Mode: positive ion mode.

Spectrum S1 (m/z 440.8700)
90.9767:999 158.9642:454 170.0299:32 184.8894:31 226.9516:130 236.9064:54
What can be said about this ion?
Reads as inorganic or metal-containing ion. Observed at 2.8 min.

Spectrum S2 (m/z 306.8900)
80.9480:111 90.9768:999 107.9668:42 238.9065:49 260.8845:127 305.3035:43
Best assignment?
Reads as inorganic or metal-containing ion. Observed at 3.0 min.

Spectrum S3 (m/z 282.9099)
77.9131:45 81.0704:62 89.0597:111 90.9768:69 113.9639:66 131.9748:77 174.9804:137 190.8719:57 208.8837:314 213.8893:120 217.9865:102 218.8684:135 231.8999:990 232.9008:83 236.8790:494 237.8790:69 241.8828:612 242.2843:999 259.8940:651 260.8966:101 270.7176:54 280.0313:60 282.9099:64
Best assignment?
Reads as inorganic or metal-containing ion. Observed at 3.0 min.

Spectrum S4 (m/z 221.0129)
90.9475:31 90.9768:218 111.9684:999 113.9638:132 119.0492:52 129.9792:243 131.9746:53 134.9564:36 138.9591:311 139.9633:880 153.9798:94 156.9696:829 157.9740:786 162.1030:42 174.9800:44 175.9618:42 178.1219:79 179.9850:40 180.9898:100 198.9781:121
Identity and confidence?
Reads as inorganic or metal-containing ion. Observed at 3.0 min.

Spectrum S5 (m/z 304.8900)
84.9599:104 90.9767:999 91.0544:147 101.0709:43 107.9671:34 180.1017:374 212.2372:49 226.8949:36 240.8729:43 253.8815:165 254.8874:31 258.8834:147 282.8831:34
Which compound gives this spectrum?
Reads as inorganic or metal-containing ion. Observed at 3.1 min.

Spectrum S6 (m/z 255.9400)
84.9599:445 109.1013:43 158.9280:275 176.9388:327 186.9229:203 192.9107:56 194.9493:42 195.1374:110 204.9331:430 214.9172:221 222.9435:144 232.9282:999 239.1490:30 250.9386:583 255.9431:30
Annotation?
Reads as inorganic or metal-containing ion. Observed at 3.1 min.

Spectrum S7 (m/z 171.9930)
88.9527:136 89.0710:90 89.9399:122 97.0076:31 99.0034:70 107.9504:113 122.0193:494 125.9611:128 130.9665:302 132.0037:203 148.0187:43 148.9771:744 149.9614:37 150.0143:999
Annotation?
Reads as inorganic or metal-containing ion. Observed at 3.7 min.

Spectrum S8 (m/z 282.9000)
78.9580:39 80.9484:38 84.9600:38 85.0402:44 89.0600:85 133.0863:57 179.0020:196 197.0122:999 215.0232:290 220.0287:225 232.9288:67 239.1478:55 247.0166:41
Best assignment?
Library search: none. Formula: undetermined. Observed at 4.4 min.

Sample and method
Mass spectrometer: Q Exactive
Run type: blank
Project: ONR RatStudy
Keywords: Sleep Deprivation
MassIVE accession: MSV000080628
